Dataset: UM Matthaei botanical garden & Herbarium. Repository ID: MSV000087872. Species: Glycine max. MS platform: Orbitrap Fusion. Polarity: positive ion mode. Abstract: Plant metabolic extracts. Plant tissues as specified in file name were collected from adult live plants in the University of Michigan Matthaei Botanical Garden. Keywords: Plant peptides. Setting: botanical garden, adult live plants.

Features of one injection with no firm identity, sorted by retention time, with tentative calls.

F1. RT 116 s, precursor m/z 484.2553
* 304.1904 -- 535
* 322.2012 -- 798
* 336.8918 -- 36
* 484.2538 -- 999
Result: Likely formula C24H37NO9 ([M+H]+, ion C24H38NO9+).
Peak formulas, by exact mass: 304.1904 = C18H26NO3+; 322.2012 = C18H28NO4+; 484.2538 = C24H38NO9+ (precursor)

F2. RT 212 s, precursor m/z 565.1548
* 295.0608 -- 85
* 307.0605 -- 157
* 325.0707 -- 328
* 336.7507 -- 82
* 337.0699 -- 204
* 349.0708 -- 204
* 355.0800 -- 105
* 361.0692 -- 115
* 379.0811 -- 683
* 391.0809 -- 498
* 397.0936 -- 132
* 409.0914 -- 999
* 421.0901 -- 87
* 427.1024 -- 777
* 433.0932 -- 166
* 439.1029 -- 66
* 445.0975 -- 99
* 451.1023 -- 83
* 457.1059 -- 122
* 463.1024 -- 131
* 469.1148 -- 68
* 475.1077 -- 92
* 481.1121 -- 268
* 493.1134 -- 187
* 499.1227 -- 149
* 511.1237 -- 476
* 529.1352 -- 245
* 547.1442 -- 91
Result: Ion formula C26H29O14+; adduct and structure open. Class: Flavonoids.
Peak formulas, by exact mass: 295.0608 = C17H11O5+; 307.0605 = C18H11O5+; 325.0707 = C18H13O6+; 337.0699 = C19H13O6+; 355.0800 = C19H15O7+; 397.0936 = C21H17O8+; 421.0901 = C23H17O8+; 427.1024 = C22H19O9+; 433.0932 = C24H17O8+; 439.1029 = C23H19O9+; 445.0975 = C18H21O13+; 451.1023 = C24H19O9+; 463.1024 = C25H19O9+; 469.1148 = C24H21O10+ (C2H8O4 lost); 475.1077 = C19H23O14+ (C7H6 lost); 481.1121 = C25H21O10+ (CH8O4 lost); 493.1134 = C26H21O10+ (H8O4 lost); 499.1227 = C25H23O11+ (CH6O3 lost); 511.1237 = C26H23O11+ (3 H2O lost); 529.1352 = C26H25O12+ (2 H2O lost); 547.1442 = C26H27O13+ (H2O lost)

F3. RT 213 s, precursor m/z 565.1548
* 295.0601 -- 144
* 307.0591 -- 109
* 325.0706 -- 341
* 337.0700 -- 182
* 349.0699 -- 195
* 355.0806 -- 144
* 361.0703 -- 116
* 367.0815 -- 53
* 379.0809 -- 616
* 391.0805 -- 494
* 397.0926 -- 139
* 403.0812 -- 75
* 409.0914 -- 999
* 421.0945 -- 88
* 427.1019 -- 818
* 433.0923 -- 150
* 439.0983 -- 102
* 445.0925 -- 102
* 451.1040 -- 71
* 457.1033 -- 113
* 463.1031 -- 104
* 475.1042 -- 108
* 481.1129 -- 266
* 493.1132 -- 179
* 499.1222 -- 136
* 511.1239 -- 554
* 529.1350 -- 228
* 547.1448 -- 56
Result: Ion formula C26H29O14+; adduct and structure open.
Peak formulas, by exact mass: 295.0601 = C17H11O5+; 307.0591 = C18H11O5+; 325.0706 = C18H13O6+; 337.0700 = C19H13O6+; 355.0806 = C19H15O7+; 367.0815 = C20H15O7+; 397.0926 = C21H17O8+; 403.0812 = C23H15O7+; 427.1019 = C22H19O9+; 433.0923 = C24H17O8+; 445.0925 = C25H17O8+; 451.1040 = C24H19O9+; 463.1031 = C25H19O9+; 475.1042 = C26H19O9+ (H10O5 lost); 481.1129 = C25H21O10+ (CH8O4 lost); 493.1132 = C26H21O10+ (H8O4 lost); 499.1222 = C25H23O11+ (CH6O3 lost); 511.1239 = C26H23O11+ (3 H2O lost); 529.1350 = C26H25O12+ (2 H2O lost); 547.1448 = C26H27O13+ (H2O lost)

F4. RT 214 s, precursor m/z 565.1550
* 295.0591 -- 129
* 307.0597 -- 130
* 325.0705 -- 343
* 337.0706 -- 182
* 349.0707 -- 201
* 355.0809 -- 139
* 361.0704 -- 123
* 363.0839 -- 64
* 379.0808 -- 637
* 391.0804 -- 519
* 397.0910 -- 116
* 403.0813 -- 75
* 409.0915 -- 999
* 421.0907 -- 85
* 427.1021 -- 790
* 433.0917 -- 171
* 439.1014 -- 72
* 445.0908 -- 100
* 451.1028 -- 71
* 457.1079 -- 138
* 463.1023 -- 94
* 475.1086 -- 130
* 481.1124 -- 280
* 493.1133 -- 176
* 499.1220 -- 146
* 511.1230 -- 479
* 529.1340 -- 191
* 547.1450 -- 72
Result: Ion formula C26H29O14+; adduct and structure open.
Peak formulas, by exact mass: 295.0591 = C17H11O5+; 307.0597 = C18H11O5+; 325.0705 = C18H13O6+; 337.0706 = C19H13O6+; 355.0809 = C19H15O7+; 397.0910 = C21H17O8+; 403.0813 = C23H15O7+; 421.0907 = C23H17O8+; 427.1021 = C22H19O9+; 433.0917 = C24H17O8+; 439.1014 = C23H19O9+; 445.0908 = C25H17O8+; 451.1028 = C24H19O9+; 463.1023 = C25H19O9+; 475.1086 = C19H23O14+ (C7H6 lost); 481.1124 = C25H21O10+ (CH8O4 lost); 493.1133 = C26H21O10+ (H8O4 lost); 499.1220 = C25H23O11+ (CH6O3 lost); 511.1230 = C26H23O11+ (3 H2O lost); 529.1340 = C26H25O12+ (2 H2O lost); 547.1450 = C26H27O13+ (H2O lost)

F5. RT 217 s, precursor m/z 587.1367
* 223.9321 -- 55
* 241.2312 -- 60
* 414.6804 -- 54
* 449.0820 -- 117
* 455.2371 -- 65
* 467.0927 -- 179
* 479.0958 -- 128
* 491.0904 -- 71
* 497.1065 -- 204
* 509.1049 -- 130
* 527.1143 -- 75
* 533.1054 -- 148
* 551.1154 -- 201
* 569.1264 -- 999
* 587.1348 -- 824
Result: Tentatively Schaftoside, O=c1cc(-c2ccc(O)cc2)oc2c(C3OCC(O)C(O)C3O)c(O)c(C3OC(CO)C(O)C(O)C3O)c(O)c12 (C26H28O14, [M+Na]+). Class: Flavonoids.
Candidates for C26H28O14 [M+Na]+, with the chance of each: Schaftoside, O=c1cc(-c2ccc(O)cc2)oc2c(C3OCC(O)C(O)C3O)c(O)c(C3OC(CO)C(O)C(O)C3O)c(O)c12 (62%); Isoschaftoside, O=c1cc(-c2ccc(O)cc2)oc2c(C3OC(CO)C(O)C(O)C3O)c(O)c(C3OCC(O)C(O)C3O)c(O)c12 (11%); COc1ccc(-c2cc(=O)c3c(O)c(C4OCC(O)C(O)C4O)c(O)c(C4OCC(O)C(O)C4O)c3o2)cc1O (3%); not listed (24%)
Peak formulas, by exact mass: 509.1049 = C24H22NaO11+ (C2H6O3 lost); 527.1143 = C24H24NaO12+ (C2H4O2 lost); 569.1264 = C26H26NaO13+ (H2O lost); 587.1348 = C26H28NaO14+ (precursor)

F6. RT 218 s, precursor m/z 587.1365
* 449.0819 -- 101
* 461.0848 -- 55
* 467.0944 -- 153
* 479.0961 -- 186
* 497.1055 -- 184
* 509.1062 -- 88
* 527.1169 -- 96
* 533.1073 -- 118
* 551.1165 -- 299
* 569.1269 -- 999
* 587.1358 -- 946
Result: Tentatively Schaftoside, O=c1cc(-c2ccc(O)cc2)oc2c(C3OCC(O)C(O)C3O)c(O)c(C3OC(CO)C(O)C(O)C3O)c(O)c12 (C26H28O14, [M+Na]+). Class: Flavonoids.
Candidates for C26H28O14 [M+Na]+, with the chance of each: Schaftoside, O=c1cc(-c2ccc(O)cc2)oc2c(C3OCC(O)C(O)C3O)c(O)c(C3OC(CO)C(O)C(O)C3O)c(O)c12 (62%); Isoschaftoside, O=c1cc(-c2ccc(O)cc2)oc2c(C3OC(CO)C(O)C(O)C3O)c(O)c(C3OCC(O)C(O)C3O)c(O)c12 (11%); COc1ccc(-c2cc(=O)c3c(O)c(C4OCC(O)C(O)C4O)c(O)c(C4OCC(O)C(O)C4O)c3o2)cc1O (3%); not listed (24%)
Peak formulas, by exact mass: 467.0944 = C22H20NaO10+; 497.1055 = C23H22NaO11+ (C3H6O3 lost); 527.1169 = C24H24NaO12+ (C2H4O2 lost); 569.1269 = C26H26NaO13+ (H2O lost); 587.1358 = C26H28NaO14+ (precursor)

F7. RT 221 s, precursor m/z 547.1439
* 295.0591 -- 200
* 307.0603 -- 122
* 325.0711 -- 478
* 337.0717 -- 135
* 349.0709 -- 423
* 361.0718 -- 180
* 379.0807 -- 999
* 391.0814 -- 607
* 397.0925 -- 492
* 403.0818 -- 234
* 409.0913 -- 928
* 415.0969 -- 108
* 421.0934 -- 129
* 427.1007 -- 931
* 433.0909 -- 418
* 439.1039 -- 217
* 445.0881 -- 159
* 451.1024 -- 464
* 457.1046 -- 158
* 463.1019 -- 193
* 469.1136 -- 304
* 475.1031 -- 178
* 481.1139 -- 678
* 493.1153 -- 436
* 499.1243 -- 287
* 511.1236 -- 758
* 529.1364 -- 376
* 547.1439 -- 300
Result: [M+H-H2O]+ of C26H28O14; probably Isoschaftoside, O=c1cc(-c2ccc(O)cc2)oc2c(C3OC(CO)C(O)C(O)C3O)c(O)c(C3OCC(O)C(O)C3O)c(O)c12 or a near isomer. Class: Flavonoids.
Candidates for C26H28O14 [M+H-H2O]+, with the chance of each: Schaftoside, O=c1cc(-c2ccc(O)cc2)oc2c(C3OCC(O)C(O)C3O)c(O)c(C3OC(CO)C(O)C(O)C3O)c(O)c12 (30%); Isoschaftoside, O=c1cc(-c2ccc(O)cc2)oc2c(C3OC(CO)C(O)C(O)C3O)c(O)c(C3OCC(O)C(O)C3O)c(O)c12 (23%); Apigenin 6-C-glucoside 8-C-arabinoside, O=c1cc(-c2ccc(O)cc2)oc2c(C3OC(CO)C(O)C3O)c(O)c(C3OC(CO)C(O)C(O)C3O)c(O)c12 (8%); O=c1cc(-c2ccc(O)cc2)oc2c(C3OC(CO)C(O)C(O)C3O)c(O)c(C3OC(CO)C(O)C3O)c(O)c12 (3%); not listed (36%)
Peak formulas, by exact mass: 295.0591 = C17H11O5+; 307.0603 = C18H11O5+; 325.0711 = C18H13O6+; 337.0717 = C19H13O6+; 349.0709 = C20H13O6+; 379.0807 = C21H15O7+; 397.0925 = C21H17O8+; 403.0818 = C23H15O7+; 409.0913 = C22H17O8+; 421.0934 = C23H17O8+; 427.1007 = C22H19O9+; 433.0909 = C24H17O8+; 439.1039 = C23H19O9+; 451.1024 = C24H19O9+ (C2H8O4 lost); 463.1019 = C25H19O9+ (CH8O4 lost); 469.1136 = C24H21O10+ (C2H6O3 lost); 475.1031 = C26H19O9+ (H8O4 lost); 481.1139 = C25H21O10+ (CH6O3 lost); 493.1153 = C26H21O10+ (3 H2O lost); 499.1243 = C25H23O11+ (CH4O2 lost); 511.1236 = C26H23O11+ (2 H2O lost); 529.1364 = C26H25O12+ (H2O lost); 547.1439 = C26H27O13+ (precursor)

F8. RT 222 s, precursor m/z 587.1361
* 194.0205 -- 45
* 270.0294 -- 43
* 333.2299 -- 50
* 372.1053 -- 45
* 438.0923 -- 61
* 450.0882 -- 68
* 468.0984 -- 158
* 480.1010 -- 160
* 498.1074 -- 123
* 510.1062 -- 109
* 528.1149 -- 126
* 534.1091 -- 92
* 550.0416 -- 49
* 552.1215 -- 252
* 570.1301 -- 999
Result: Ion formula C26H28NaO14+; adduct and structure open. This scan alone may not settle the call.

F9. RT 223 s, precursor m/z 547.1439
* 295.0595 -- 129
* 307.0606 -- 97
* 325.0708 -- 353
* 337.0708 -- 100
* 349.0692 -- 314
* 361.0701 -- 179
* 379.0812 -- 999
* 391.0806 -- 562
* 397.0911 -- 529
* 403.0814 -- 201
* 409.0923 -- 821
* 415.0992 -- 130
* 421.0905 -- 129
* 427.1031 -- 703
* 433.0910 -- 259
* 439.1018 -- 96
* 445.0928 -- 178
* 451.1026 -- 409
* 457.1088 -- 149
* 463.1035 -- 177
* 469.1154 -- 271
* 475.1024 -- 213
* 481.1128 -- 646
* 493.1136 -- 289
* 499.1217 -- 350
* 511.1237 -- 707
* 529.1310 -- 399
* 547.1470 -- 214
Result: [M+H-H2O]+ of C26H28O14; probably Isoschaftoside, O=c1cc(-c2ccc(O)cc2)oc2c(C3OC(CO)C(O)C(O)C3O)c(O)c(C3OCC(O)C(O)C3O)c(O)c12 or a near isomer. Class: Flavonoids.
Candidates for C26H28O14 [M+H-H2O]+, with the chance of each: Schaftoside, O=c1cc(-c2ccc(O)cc2)oc2c(C3OCC(O)C(O)C3O)c(O)c(C3OC(CO)C(O)C(O)C3O)c(O)c12 (30%); Isoschaftoside, O=c1cc(-c2ccc(O)cc2)oc2c(C3OC(CO)C(O)C(O)C3O)c(O)c(C3OCC(O)C(O)C3O)c(O)c12 (23%); Apigenin 6-C-glucoside 8-C-arabinoside, O=c1cc(-c2ccc(O)cc2)oc2c(C3OC(CO)C(O)C3O)c(O)c(C3OC(CO)C(O)C(O)C3O)c(O)c12 (8%); O=c1cc(-c2ccc(O)cc2)oc2c(C3OC(CO)C(O)C(O)C3O)c(O)c(C3OC(CO)C(O)C3O)c(O)c12 (3%); not listed (36%)
Peak formulas, by exact mass: 295.0595 = C17H11O5+; 307.0606 = C18H11O5+; 325.0708 = C18H13O6+; 337.0708 = C19H13O6+; 349.0692 = C20H13O6+; 379.0812 = C21H15O7+; 397.0911 = C21H17O8+; 403.0814 = C23H15O7+; 409.0923 = C22H17O8+; 421.0905 = C23H17O8+; 427.1031 = C22H19O9+; 433.0910 = C24H17O8+; 439.1018 = C23H19O9+; 445.0928 = C25H17O8+; 451.1026 = C24H19O9+ (C2H8O4 lost); 463.1035 = C25H19O9+ (CH8O4 lost); 469.1154 = C24H21O10+ (C2H6O3 lost); 475.1024 = C26H19O9+ (H8O4 lost); 481.1128 = C25H21O10+ (CH6O3 lost); 493.1136 = C26H21O10+ (3 H2O lost); 499.1217 = C25H23O11+ (CH4O2 lost); 511.1237 = C26H23O11+ (2 H2O lost); 547.1470 = C26H27O13+ (precursor)

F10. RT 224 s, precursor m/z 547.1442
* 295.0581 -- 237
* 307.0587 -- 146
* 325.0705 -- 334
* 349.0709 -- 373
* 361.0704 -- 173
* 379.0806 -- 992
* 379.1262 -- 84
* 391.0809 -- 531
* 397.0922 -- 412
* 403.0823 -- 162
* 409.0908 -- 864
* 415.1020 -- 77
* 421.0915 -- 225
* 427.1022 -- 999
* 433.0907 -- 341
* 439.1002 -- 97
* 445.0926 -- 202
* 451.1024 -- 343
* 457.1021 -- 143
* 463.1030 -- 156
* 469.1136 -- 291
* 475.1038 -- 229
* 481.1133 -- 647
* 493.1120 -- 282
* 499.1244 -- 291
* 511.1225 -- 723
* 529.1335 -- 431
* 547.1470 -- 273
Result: [M+H-H2O]+ of C26H28O14; probably Isoschaftoside, O=c1cc(-c2ccc(O)cc2)oc2c(C3OC(CO)C(O)C(O)C3O)c(O)c(C3OCC(O)C(O)C3O)c(O)c12 or a near isomer.
Candidates for C26H28O14 [M+H-H2O]+, with the chance of each: Schaftoside, O=c1cc(-c2ccc(O)cc2)oc2c(C3OCC(O)C(O)C3O)c(O)c(C3OC(CO)C(O)C(O)C3O)c(O)c12 (30%); Isoschaftoside, O=c1cc(-c2ccc(O)cc2)oc2c(C3OC(CO)C(O)C(O)C3O)c(O)c(C3OCC(O)C(O)C3O)c(O)c12 (23%); Apigenin 6-C-glucoside 8-C-arabinoside, O=c1cc(-c2ccc(O)cc2)oc2c(C3OC(CO)C(O)C3O)c(O)c(C3OC(CO)C(O)C(O)C3O)c(O)c12 (8%); O=c1cc(-c2ccc(O)cc2)oc2c(C3OC(CO)C(O)C(O)C3O)c(O)c(C3OC(CO)C(O)C3O)c(O)c12 (3%); not listed (36%)
Peak formulas, by exact mass: 325.0705 = C18H13O6+; 349.0709 = C20H13O6+; 379.0806 = C21H15O7+; 397.0922 = C21H17O8+; 403.0823 = C23H15O7+; 409.0908 = C22H17O8+; 415.1020 = C21H19O9+; 421.0915 = C23H17O8+; 427.1022 = C22H19O9+; 433.0907 = C24H17O8+; 445.0926 = C25H17O8+; 451.1024 = C24H19O9+ (C2H8O4 lost); 463.1030 = C25H19O9+ (CH8O4 lost); 469.1136 = C24H21O10+ (C2H6O3 lost); 475.1038 = C26H19O9+ (H8O4 lost); 481.1133 = C25H21O10+ (CH6O3 lost); 493.1120 = C26H21O10+ (3 H2O lost); 499.1244 = C25H23O11+ (CH4O2 lost); 511.1225 = C26H23O11+ (2 H2O lost); 529.1335 = C26H25O12+ (H2O lost); 547.1470 = C26H27O13+ (precursor)

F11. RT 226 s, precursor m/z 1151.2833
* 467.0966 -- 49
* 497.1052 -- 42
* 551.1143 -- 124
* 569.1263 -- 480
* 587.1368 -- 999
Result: Ion formula C52H56NaO28+; adduct and structure open. Some main peaks are unassigned, so the spectrum may be mixed.

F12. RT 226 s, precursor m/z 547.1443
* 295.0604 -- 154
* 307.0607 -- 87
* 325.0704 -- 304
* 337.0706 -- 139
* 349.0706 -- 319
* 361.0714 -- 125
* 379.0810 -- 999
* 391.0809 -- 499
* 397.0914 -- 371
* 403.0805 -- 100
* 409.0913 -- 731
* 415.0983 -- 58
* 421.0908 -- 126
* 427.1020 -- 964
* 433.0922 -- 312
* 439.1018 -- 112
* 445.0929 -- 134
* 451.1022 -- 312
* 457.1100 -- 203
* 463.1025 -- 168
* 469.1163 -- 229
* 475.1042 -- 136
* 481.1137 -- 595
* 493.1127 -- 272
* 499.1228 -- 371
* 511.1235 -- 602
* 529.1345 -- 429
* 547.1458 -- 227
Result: [M+H-H2O]+ of C26H28O14; probably Isoschaftoside, O=c1cc(-c2ccc(O)cc2)oc2c(C3OC(CO)C(O)C(O)C3O)c(O)c(C3OCC(O)C(O)C3O)c(O)c12 or a near isomer.
Candidates for C26H28O14 [M+H-H2O]+, with the chance of each: Schaftoside, O=c1cc(-c2ccc(O)cc2)oc2c(C3OCC(O)C(O)C3O)c(O)c(C3OC(CO)C(O)C(O)C3O)c(O)c12 (30%); Isoschaftoside, O=c1cc(-c2ccc(O)cc2)oc2c(C3OC(CO)C(O)C(O)C3O)c(O)c(C3OCC(O)C(O)C3O)c(O)c12 (23%); Apigenin 6-C-glucoside 8-C-arabinoside, O=c1cc(-c2ccc(O)cc2)oc2c(C3OC(CO)C(O)C3O)c(O)c(C3OC(CO)C(O)C(O)C3O)c(O)c12 (8%); O=c1cc(-c2ccc(O)cc2)oc2c(C3OC(CO)C(O)C(O)C3O)c(O)c(C3OC(CO)C(O)C3O)c(O)c12 (3%); not listed (36%)
Peak formulas, by exact mass: 295.0604 = C17H11O5+; 307.0607 = C18H11O5+; 325.0704 = C18H13O6+; 337.0706 = C19H13O6+; 349.0706 = C20H13O6+; 379.0810 = C21H15O7+; 397.0914 = C21H17O8+; 403.0805 = C23H15O7+; 409.0913 = C22H17O8+; 421.0908 = C23H17O8+; 427.1020 = C22H19O9+; 433.0922 = C24H17O8+; 439.1018 = C23H19O9+; 445.0929 = C25H17O8+; 451.1022 = C24H19O9+ (C2H8O4 lost); 463.1025 = C25H19O9+ (CH8O4 lost); 475.1042 = C26H19O9+ (H8O4 lost); 481.1137 = C25H21O10+ (CH6O3 lost); 493.1127 = C26H21O10+ (3 H2O lost); 499.1228 = C25H23O11+ (CH4O2 lost); 511.1235 = C26H23O11+ (2 H2O lost); 529.1345 = C26H25O12+ (H2O lost); 547.1458 = C26H27O13+ (precursor)

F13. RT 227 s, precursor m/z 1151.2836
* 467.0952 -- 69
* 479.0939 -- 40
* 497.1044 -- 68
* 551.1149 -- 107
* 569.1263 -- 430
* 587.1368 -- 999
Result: Ion formula C52H56NaO28+; adduct and structure open. Some main peaks are unassigned, so the spectrum may be mixed.

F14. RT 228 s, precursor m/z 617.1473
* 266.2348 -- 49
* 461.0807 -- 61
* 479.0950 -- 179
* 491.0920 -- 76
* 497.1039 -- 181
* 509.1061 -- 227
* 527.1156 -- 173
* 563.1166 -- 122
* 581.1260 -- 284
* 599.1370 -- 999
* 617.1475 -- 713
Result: Likely Vicenin 2, O=c1cc(-c2ccc(O)cc2)oc2c(C3OC(CO)C(O)C(O)C3O)c(O)c(C3OC(CO)C(O)C(O)C3O)c(O)c12 (C27H30O15, [M+Na]+).
Candidates for C27H30O15 [M+Na]+, with the chance of each: Vicenin 2, O=c1cc(-c2ccc(O)cc2)oc2c(C3OC(CO)C(O)C(O)C3O)c(O)c(C3OC(CO)C(O)C(O)C3O)c(O)c12 (83%); O=c1c(-c2ccc(O)cc2)coc2c(C3OC(CO)C(O)C(O)C3O)c(O)c(C3OC(CO)C(O)C(O)C3O)c(O)c12 (4%); not listed (13%)
Peak formulas, by exact mass: 479.0950 = C23H20NaO10+; 497.1039 = C23H22NaO11+; 527.1156 = C24H24NaO12+ (C3H6O3 lost); 599.1370 = C27H28NaO14+ (H2O lost); 617.1475 = C27H30NaO15+ (precursor)

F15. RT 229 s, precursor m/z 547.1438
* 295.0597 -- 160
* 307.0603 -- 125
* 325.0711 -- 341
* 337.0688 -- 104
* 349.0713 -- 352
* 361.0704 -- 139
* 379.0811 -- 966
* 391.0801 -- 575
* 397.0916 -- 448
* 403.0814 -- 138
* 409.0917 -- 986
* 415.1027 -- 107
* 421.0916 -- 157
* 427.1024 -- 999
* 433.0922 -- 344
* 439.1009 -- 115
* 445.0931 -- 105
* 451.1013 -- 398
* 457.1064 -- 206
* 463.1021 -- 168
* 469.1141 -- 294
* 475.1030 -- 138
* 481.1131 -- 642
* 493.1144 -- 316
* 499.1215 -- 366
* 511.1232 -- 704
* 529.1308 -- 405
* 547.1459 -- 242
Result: [M+H-H2O]+ of C26H28O14; probably Isoschaftoside, O=c1cc(-c2ccc(O)cc2)oc2c(C3OC(CO)C(O)C(O)C3O)c(O)c(C3OCC(O)C(O)C3O)c(O)c12 or a near isomer.
Candidates for C26H28O14 [M+H-H2O]+, with the chance of each: Schaftoside, O=c1cc(-c2ccc(O)cc2)oc2c(C3OCC(O)C(O)C3O)c(O)c(C3OC(CO)C(O)C(O)C3O)c(O)c12 (30%); Isoschaftoside, O=c1cc(-c2ccc(O)cc2)oc2c(C3OC(CO)C(O)C(O)C3O)c(O)c(C3OCC(O)C(O)C3O)c(O)c12 (23%); Apigenin 6-C-glucoside 8-C-arabinoside, O=c1cc(-c2ccc(O)cc2)oc2c(C3OC(CO)C(O)C3O)c(O)c(C3OC(CO)C(O)C(O)C3O)c(O)c12 (8%); O=c1cc(-c2ccc(O)cc2)oc2c(C3OC(CO)C(O)C(O)C3O)c(O)c(C3OC(CO)C(O)C3O)c(O)c12 (3%); not listed (36%)
Peak formulas, by exact mass: 295.0597 = C17H11O5+; 307.0603 = C18H11O5+; 325.0711 = C18H13O6+; 349.0713 = C20H13O6+; 379.0811 = C21H15O7+; 397.0916 = C21H17O8+; 403.0814 = C23H15O7+; 409.0917 = C22H17O8+; 415.1027 = C21H19O9+; 421.0916 = C23H17O8+; 427.1024 = C22H19O9+; 433.0922 = C24H17O8+; 439.1009 = C23H19O9+; 445.0931 = C25H17O8+; 451.1013 = C24H19O9+ (C2H8O4 lost); 463.1021 = C25H19O9+ (CH8O4 lost); 469.1141 = C24H21O10+ (C2H6O3 lost); 475.1030 = C26H19O9+ (H8O4 lost); 481.1131 = C25H21O10+ (CH6O3 lost); 493.1144 = C26H21O10+ (3 H2O lost); 499.1215 = C25H23O11+ (CH4O2 lost); 511.1232 = C26H23O11+ (2 H2O lost); 547.1459 = C26H27O13+ (precursor)

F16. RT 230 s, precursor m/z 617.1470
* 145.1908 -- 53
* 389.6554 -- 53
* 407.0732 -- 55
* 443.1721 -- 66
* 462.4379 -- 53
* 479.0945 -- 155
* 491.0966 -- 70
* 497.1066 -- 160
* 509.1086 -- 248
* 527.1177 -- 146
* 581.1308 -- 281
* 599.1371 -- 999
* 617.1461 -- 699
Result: Likely Vicenin 2, O=c1cc(-c2ccc(O)cc2)oc2c(C3OC(CO)C(O)C(O)C3O)c(O)c(C3OC(CO)C(O)C(O)C3O)c(O)c12 (C27H30O15, [M+Na]+). Class: Flavonoids.
Candidates for C27H30O15 [M+Na]+, with the chance of each: Vicenin 2, O=c1cc(-c2ccc(O)cc2)oc2c(C3OC(CO)C(O)C(O)C3O)c(O)c(C3OC(CO)C(O)C(O)C3O)c(O)c12 (82%); O=c1c(-c2ccc(O)cc2)coc2c(C3OC(CO)C(O)C(O)C3O)c(O)c(C3OC(CO)C(O)C(O)C3O)c(O)c12 (4%); not listed (14%)
Peak formulas, by exact mass: 407.0732 = C20H16NaO8+; 443.1721 = C24H27O8+; 479.0945 = C23H20NaO10+; 599.1371 = C27H28NaO14+ (H2O lost); 617.1461 = C27H30NaO15+ (precursor)

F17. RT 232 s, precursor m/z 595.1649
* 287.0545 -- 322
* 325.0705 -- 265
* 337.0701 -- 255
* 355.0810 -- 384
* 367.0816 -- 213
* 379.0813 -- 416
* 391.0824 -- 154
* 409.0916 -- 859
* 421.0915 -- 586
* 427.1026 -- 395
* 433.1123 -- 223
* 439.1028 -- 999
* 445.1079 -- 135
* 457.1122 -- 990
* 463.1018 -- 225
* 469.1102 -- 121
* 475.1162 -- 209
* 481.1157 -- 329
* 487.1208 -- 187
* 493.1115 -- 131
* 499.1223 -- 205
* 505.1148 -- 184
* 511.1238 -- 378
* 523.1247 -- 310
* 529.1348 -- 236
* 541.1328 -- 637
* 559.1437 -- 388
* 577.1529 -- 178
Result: Ion formula C27H31O15+; adduct and structure open.
Peak formulas, by exact mass: 287.0545 = C15H11O6+; 325.0705 = C18H13O6+; 337.0701 = C19H13O6+; 355.0810 = C19H15O7+; 367.0816 = C20H15O7+; 427.1026 = C22H19O9+; 433.1123 = C21H21O10+; 457.1122 = C23H21O10+; 463.1018 = C25H19O9+; 481.1157 = C25H21O10+; 493.1115 = C26H21O10+; 499.1223 = C25H23O11+ (C2H8O4 lost); 505.1148 = C27H21O10+ (H10O5 lost); 511.1238 = C26H23O11+ (CH8O4 lost); 523.1247 = C27H23O11+ (H8O4 lost); 529.1348 = C26H25O12+ (CH6O3 lost); 541.1328 = C27H25O12+ (3 H2O lost); 559.1437 = C27H27O13+ (2 H2O lost); 577.1529 = C27H29O14+ (H2O lost)

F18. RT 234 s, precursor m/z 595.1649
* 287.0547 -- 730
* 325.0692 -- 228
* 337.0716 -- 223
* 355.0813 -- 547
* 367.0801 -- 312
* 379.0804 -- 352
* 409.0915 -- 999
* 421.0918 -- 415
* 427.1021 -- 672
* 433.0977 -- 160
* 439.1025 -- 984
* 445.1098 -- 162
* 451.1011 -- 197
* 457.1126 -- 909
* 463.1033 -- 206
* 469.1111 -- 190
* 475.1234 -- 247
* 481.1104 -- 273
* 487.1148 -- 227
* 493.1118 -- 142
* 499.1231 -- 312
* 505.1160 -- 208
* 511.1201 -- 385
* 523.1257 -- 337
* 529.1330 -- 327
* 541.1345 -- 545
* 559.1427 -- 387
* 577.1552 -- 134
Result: Ion formula C27H31O15+; adduct and structure open.
Peak formulas, by exact mass: 287.0547 = C15H11O6+; 337.0716 = C19H13O6+; 355.0813 = C19H15O7+; 367.0801 = C20H15O7+; 427.1021 = C22H19O9+; 433.0977 = C17H21O13+; 451.1011 = C24H19O9+; 457.1126 = C23H21O10+; 463.1033 = C25H19O9+; 469.1111 = C24H21O10+; 475.1234 = C23H23O11+; 493.1118 = C26H21O10+; 499.1231 = C25H23O11+ (C2H8O4 lost); 505.1160 = C27H21O10+ (H10O5 lost); 523.1257 = C27H23O11+ (H8O4 lost); 529.1330 = C26H25O12+ (CH6O3 lost); 541.1345 = C27H25O12+ (3 H2O lost); 559.1427 = C27H27O13+ (2 H2O lost); 577.1552 = C27H29O14+ (H2O lost)

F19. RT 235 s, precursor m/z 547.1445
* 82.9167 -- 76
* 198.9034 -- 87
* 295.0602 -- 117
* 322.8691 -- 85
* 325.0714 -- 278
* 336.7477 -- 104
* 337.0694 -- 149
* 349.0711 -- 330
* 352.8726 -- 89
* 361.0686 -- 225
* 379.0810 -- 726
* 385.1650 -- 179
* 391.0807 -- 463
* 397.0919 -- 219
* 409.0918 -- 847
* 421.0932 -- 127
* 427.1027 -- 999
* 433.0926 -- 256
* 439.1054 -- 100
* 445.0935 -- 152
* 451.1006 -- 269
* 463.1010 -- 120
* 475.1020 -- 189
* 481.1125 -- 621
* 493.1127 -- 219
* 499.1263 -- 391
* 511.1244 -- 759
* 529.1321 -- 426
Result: [M+H-H2O]+ of C26H28O14; probably Isoschaftoside, O=c1cc(-c2ccc(O)cc2)oc2c(C3OC(CO)C(O)C(O)C3O)c(O)c(C3OCC(O)C(O)C3O)c(O)c12 or a near isomer.
Candidates for C26H28O14 [M+H-H2O]+, with the chance of each: Schaftoside, O=c1cc(-c2ccc(O)cc2)oc2c(C3OCC(O)C(O)C3O)c(O)c(C3OC(CO)C(O)C(O)C3O)c(O)c12 (30%); Isoschaftoside, O=c1cc(-c2ccc(O)cc2)oc2c(C3OC(CO)C(O)C(O)C3O)c(O)c(C3OCC(O)C(O)C3O)c(O)c12 (23%); Apigenin 6-C-glucoside 8-C-arabinoside, O=c1cc(-c2ccc(O)cc2)oc2c(C3OC(CO)C(O)C3O)c(O)c(C3OC(CO)C(O)C(O)C3O)c(O)c12 (8%); O=c1cc(-c2ccc(O)cc2)oc2c(C3OC(CO)C(O)C(O)C3O)c(O)c(C3OC(CO)C(O)C3O)c(O)c12 (3%); not listed (36%)
Peak formulas, by exact mass: 295.0602 = C17H11O5+; 325.0714 = C18H13O6+; 337.0694 = C19H13O6+; 349.0711 = C20H13O6+; 379.0810 = C21H15O7+; 385.1650 = C22H25O6+; 397.0919 = C21H17O8+; 409.0918 = C22H17O8+; 421.0932 = C23H17O8+; 427.1027 = C22H19O9+; 433.0926 = C24H17O8+; 445.0935 = C25H17O8+; 451.1006 = C24H19O9+ (C2H8O4 lost); 463.1010 = C25H19O9+ (CH8O4 lost); 475.1020 = C26H19O9+ (H8O4 lost); 481.1125 = C25H21O10+ (CH6O3 lost); 493.1127 = C26H21O10+ (3 H2O lost); 499.1263 = C25H23O11+ (CH4O2 lost); 511.1244 = C26H23O11+ (2 H2O lost); 529.1321 = C26H25O12+ (H2O lost)
